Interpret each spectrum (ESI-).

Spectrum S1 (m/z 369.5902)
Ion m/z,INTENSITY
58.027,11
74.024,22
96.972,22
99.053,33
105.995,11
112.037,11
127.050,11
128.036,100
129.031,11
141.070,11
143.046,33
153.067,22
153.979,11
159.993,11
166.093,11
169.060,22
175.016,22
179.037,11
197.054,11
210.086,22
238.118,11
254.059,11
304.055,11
Low-mass fragments fit 143.046 C5H7N2O3-, 128.036 C5H6NO3-, 74.024 C2H4NO2-. Often a marker: 74.024 (glycinate); isomers are possible. No confident formula. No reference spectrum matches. The spectrum may be mixed. RT = 496 s

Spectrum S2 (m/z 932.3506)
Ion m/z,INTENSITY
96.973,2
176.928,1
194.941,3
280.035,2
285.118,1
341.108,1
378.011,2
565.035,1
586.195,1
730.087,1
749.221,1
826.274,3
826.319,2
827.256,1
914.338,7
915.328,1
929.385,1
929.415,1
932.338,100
Mass differences fit NH3 to 915.328, H2O to 914.338. No confident formula. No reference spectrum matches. RT = 493 s

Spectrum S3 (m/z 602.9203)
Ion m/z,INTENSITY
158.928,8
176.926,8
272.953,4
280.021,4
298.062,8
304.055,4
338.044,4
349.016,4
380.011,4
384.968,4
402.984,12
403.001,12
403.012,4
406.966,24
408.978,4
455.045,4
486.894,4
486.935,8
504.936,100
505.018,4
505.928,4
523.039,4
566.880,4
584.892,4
Likely inorganic or metal-containing ion. (p = 0.65) The spectrum may be mixed. RT = 488 s

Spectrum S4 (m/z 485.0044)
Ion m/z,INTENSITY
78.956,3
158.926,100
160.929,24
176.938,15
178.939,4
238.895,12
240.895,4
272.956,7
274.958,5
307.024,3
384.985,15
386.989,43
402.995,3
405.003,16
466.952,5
Likely inorganic or metal-containing ion. (p = 0.65). RT = 488 s

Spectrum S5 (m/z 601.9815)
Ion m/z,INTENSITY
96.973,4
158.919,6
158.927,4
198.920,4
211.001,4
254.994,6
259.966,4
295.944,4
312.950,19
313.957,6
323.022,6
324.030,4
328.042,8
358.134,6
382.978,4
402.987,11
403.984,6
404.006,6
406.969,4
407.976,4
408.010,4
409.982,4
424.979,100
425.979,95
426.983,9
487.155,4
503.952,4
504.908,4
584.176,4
Likely inorganic or metal-containing ion. (p = 0.65). RT = 482 s

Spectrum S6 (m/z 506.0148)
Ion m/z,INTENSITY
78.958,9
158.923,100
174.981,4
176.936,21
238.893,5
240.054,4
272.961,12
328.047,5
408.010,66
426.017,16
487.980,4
Likely inorganic or metal-containing ion. (p = 0.80). RT = 483 s

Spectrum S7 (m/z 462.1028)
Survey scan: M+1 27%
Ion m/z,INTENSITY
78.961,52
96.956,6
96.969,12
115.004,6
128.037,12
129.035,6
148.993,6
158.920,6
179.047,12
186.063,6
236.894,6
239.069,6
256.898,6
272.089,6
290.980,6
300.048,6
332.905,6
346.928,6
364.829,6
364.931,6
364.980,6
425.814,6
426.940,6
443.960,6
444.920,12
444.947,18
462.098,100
Mass differences fit C6H10O5 to 300.048. Low-mass fragments fit 115.004 C4H3O4-. No confident formula. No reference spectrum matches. RT = 487 s

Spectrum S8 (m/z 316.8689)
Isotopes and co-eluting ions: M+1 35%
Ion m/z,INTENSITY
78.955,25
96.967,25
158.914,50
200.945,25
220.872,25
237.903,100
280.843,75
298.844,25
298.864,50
Likely inorganic or metal-containing ion. (p = 0.65). RT = 487 s

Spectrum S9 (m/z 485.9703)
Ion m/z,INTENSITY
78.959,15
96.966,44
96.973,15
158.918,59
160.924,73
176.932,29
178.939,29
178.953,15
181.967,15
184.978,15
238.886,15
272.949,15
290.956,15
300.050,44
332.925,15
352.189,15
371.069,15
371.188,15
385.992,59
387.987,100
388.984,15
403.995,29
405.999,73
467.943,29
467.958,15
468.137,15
Likely inorganic or metal-containing ion. (p = 0.65). RT = 488 s

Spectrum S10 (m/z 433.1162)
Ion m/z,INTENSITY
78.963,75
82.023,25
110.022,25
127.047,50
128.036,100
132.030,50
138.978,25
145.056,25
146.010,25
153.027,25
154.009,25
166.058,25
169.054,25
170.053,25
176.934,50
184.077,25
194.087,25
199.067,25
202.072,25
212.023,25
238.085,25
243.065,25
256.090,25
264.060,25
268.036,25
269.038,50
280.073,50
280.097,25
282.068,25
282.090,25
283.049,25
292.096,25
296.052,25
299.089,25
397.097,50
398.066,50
Mass differences fit 2 H2O to 397.097, C2H8NO4P to 292.096. Low-mass fragments fit 128.036 C5H6NO3-. No confident formula. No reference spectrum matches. RT = 490 s

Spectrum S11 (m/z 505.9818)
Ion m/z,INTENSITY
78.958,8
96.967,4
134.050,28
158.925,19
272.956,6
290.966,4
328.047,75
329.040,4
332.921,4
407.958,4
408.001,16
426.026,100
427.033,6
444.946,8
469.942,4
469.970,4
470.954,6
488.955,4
The ion is C10H14N5O13P2S-. Class: Purine nucleotides. (p = 0.91). RT = 475 s.
Fragment ions: m/z 408.001 C10H11N5O9PS- loss of H3PO4; m/z 328.047 C8H14N3O9S-

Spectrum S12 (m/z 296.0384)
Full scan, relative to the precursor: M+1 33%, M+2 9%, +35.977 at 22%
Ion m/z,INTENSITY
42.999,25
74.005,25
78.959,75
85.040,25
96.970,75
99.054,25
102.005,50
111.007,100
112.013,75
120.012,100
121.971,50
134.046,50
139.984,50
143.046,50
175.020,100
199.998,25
Low-mass fragments fit 143.046 C5H7N2O3-, 85.040 C3H5N2O-. No confident formula. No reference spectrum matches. RT = 494 s

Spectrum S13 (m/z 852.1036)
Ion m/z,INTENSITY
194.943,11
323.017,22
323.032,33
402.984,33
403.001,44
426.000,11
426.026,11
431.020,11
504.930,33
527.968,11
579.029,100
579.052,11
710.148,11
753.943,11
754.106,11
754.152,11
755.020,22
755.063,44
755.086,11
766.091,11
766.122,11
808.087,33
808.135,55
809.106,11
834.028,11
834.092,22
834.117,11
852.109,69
Likely formula C24H38N7O19P3S ([M-H]-, ion C24H37N7O19P3S-). (p = 0.79). RT = 481 s.
Fragment ions: m/z 852.109 precursor; m/z 834.092 C24H35N7O18P3S- loss of H2O; m/z 809.106 C23H36N6O18P3S- loss of HNCO; m/z 808.135 C23H37N7O19P3- loss of CS; m/z 766.122 C21H35N7O18P3- loss of C3H2OS
Possible structures for C24H38N7O19P3S [M-H]- (probability): Malonyl-CoA, CC(C)(COP(=O)(O)OP(=O)(O)OCC1OC(n2cnc3c(N)ncnc32)C(O)C1OP(=O)(O)O)C(O)C(=O)NCCC(=O)NCCSC(=O)CC(=O)O, p=25%; other, p=75%

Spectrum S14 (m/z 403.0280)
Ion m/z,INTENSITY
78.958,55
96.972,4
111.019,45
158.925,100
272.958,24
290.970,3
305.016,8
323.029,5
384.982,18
Likely inorganic or metal-containing ion. (p = 0.80). RT = 480 s

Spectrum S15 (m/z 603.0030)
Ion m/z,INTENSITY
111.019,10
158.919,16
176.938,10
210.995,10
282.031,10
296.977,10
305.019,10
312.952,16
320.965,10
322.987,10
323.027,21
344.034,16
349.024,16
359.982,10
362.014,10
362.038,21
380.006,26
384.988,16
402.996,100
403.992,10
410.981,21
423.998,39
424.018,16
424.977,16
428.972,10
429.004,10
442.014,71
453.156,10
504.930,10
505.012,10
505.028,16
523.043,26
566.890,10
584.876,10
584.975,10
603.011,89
Low-mass fragments fit 111.019 C4H3N2O2-. No confident formula. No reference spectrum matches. The spectrum may be mixed. RT = 477 s

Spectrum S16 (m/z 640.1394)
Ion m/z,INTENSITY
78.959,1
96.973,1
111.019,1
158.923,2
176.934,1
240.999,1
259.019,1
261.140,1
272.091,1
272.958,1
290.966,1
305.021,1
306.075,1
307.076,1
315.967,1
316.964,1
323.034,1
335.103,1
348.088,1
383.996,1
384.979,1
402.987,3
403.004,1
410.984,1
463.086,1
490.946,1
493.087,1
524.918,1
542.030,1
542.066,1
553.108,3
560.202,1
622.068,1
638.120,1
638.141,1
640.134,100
Low-mass fragments fit 111.019 C4H3N2O2-. No confident formula. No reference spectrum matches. RT = 479 s

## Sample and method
Organism or sample type: Homo sapiens
Instrument: ABI Sciex 6600 TripleTOF
Material: Cultured cells
Strain: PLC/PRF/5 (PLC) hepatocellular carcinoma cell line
Genotype: circLARP2 knockout
Run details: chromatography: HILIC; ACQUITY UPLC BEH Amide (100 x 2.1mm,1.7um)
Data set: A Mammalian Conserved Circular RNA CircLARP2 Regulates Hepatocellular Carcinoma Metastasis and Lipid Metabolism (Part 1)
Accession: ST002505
